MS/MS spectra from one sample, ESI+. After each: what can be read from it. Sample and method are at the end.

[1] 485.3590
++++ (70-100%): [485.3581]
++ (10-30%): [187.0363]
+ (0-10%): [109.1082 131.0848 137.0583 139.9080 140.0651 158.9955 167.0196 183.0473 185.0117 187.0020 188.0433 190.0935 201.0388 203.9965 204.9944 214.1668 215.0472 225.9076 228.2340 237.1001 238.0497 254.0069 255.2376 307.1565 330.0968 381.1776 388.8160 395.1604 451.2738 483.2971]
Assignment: Tentative composition C29H50NaO4+. This ion alone may not settle the call. Eluted at 8.3 min.

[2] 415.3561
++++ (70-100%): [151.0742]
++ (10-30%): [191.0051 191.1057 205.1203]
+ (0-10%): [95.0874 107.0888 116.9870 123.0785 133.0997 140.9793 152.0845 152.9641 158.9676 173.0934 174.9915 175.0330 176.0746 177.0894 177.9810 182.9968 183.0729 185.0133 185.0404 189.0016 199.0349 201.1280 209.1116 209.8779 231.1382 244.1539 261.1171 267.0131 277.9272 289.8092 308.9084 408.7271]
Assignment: Tentative composition C28H47O2+. This scan alone may not settle the call. Eluted at 8.5 min.

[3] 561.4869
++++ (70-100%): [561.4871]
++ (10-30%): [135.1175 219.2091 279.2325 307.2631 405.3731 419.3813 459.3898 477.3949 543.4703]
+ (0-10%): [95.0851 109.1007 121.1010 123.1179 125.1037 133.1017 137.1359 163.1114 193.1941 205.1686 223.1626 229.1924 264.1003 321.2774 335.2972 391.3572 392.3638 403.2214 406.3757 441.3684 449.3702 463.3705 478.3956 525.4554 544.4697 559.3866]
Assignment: The ion is C36H65O4+. Eluted at 8.0 min.

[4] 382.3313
++++ (70-100%): [118.0868 [C5H12NO2+]]
++ (10-30%): [95.0864 [C7H11+] 107.0859 [C8H11+] 109.0997 121.1008 [C9H13+] 135.1184]
+ (0-10%): [81.0715 83.0848 [C6H11+] 89.0617 93.0733 108.0879 119.0895 123.1183 133.1025 137.1328 [C10H17+] 149.1350 152.1129 157.0124 159.1143 188.0904 189.0400 203.8765 204.1839 223.0888 228.0621 231.1629 247.2506 265.2487 271.8632 273.0848 282.2769 300.1588 304.7866 336.3318 343.2159 373.1579]
Assignment: Likely formula C23H43NO3 ([M+H]+, ion C23H44NO3+). This scan alone may not settle the call. Eluted at 8.1 min.

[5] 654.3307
++++ (70-100%): [581.2417 [C29H43O8P2+ (C4H11N lost)]]
+++ (30-70%): [637.3035 [C33H51O8P2+ (NH3 lost)]]
++ (10-30%): [337.0230 [C11H15O8P2+] 393.0847 [C15H23O8P2+] 525.1792 [C25H35O8P2+] 582.2452 638.3092]
+ (0-10%): [394.0887 526.1850 583.2487]
Assignment: Tentative composition C33H54NO8P2+. The call may need more than this one scan. Eluted at 8.1 min.
Ranked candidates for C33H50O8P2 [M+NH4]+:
CC(C)(C)c1ccc(OP2(=O)OCC3(CO2)COP(=O)(Oc2ccc(C(C)(C)C)cc2C(C)(C)C)OC3)c(C(C)(C)C)c1 0.30
other 0.70

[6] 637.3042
++++ (70-100%): [581.2418 [C29H43O8P2+ (C4H8 lost)]]
+++ (30-70%): [337.0227 [C11H15O8P2+] 393.0863 [C15H23O8P2+] 525.1791 [C25H35O8P2+] 582.2452]
++ (10-30%): [526.1821 637.3036 [C33H51O8P2+ precursor]]
+ (0-10%): [147.1163 [C11H15+] 239.0468 [C11H12O4P+] 338.0274 394.0894 469.1171 [C21H27O8P2+] 583.2498]
Assignment: Tentative composition C33H51O8P2+. Eluted at 8.1 min.
Ranked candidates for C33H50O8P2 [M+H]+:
CC(C)(C)c1ccc(OP2(=O)OCC3(CO2)COP(=O)(Oc2ccc(C(C)(C)C)cc2C(C)(C)C)OC3)c(C(C)(C)C)c1 0.47
other 0.53

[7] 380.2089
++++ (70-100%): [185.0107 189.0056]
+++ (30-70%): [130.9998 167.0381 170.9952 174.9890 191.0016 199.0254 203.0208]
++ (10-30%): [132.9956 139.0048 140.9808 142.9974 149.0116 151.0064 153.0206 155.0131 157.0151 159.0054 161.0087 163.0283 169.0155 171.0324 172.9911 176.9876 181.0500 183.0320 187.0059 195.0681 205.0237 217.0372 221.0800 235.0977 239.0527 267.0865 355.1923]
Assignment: Likely metal adduct ion. Eluted at 8.4 min.

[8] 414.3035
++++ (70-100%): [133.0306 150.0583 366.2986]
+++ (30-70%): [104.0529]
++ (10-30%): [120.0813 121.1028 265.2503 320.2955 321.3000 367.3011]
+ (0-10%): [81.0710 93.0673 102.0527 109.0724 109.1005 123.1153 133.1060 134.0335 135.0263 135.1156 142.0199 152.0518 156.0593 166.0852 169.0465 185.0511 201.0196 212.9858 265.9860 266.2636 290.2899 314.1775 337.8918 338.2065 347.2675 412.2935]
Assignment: Likely formula C23H43NO3S ([M+H]+, ion C23H44NO3S+). Eluted at 8.0 min.

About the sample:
Organism or sample type: Mus musculus
Instrument: impact
Extract: methanol-water (1:1)
Material: caecum tissue
Method: C18 RP-UHPLC, Bruker Maxis Impact, positive ESI
Health: healthy
Data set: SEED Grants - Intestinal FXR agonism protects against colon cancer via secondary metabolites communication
